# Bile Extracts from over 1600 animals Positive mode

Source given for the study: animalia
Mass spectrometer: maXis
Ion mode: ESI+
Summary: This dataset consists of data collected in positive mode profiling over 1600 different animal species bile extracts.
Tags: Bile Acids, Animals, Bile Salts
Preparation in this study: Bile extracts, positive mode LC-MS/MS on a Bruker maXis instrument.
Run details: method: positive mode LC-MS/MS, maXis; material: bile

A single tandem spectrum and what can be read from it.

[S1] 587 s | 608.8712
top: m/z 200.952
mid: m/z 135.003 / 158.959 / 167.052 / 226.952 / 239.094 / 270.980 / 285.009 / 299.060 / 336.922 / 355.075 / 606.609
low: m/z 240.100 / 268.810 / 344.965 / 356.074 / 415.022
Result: Likely inorganic or metal-containing ion. A better scan would help confirm this. Confidence 0.76.
